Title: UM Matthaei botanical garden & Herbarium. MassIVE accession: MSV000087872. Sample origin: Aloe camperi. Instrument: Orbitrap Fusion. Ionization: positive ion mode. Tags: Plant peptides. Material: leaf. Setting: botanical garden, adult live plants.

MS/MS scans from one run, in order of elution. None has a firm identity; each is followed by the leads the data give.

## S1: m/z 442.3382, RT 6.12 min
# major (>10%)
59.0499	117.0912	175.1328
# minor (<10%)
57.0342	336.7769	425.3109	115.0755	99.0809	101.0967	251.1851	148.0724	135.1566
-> Likely PPG (7), CC(O)COC(C)COC(C)COC(C)COC(C)COC(C)COC(C)CO (C21H44O8, [M+NH4]+). Likely class: Organooxygen compounds.
Possible structures for C21H44O8 [M+NH4]+ (probability): PPG (7), CC(O)COC(C)COC(C)COC(C)COC(C)COC(C)COC(C)CO 86%; CC(O)COCC(C)OCC(C)OCC(C)OCC(C)OCC(C)OCC(C)O 3%; something else 11%
Peak assignments: 57.0342 C3H5O+; 59.0499 C3H7O+; 115.0755 C6H11O2+; 117.0912 C6H13O2+; 175.1328 C9H19O3+; 425.3109 C21H45O8+

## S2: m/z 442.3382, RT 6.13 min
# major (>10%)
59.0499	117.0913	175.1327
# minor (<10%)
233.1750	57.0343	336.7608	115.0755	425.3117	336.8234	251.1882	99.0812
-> Likely PPG (7), CC(O)COC(C)COC(C)COC(C)COC(C)COC(C)COC(C)CO (C21H44O8, [M+NH4]+). Likely class: Organooxygen compounds.
Possible structures for C21H44O8 [M+NH4]+ (probability): PPG (7), CC(O)COC(C)COC(C)COC(C)COC(C)COC(C)COC(C)CO 86%; CC(O)COCC(C)OCC(C)OCC(C)OCC(C)OCC(C)OCC(C)O 3%; something else 11%
Peak assignments: 57.0343 C3H5O+; 59.0499 C3H7O+; 115.0755 C6H11O2+; 117.0913 C6H13O2+; 175.1327 C9H19O3+; 233.1750 C12H25O4+; 425.3117 C21H45O8+

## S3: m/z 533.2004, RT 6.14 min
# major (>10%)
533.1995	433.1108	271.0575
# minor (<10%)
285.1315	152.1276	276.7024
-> Likely formula C25H34O11 ([M+Na]+, ion C25H34NaO11+).
Peak assignments: 271.0575 C13H12NaO5+; 285.1315 C12H22NaO6+; 433.1108 C19H22NaO10+; 533.1995 C25H34NaO11+ (precursor)
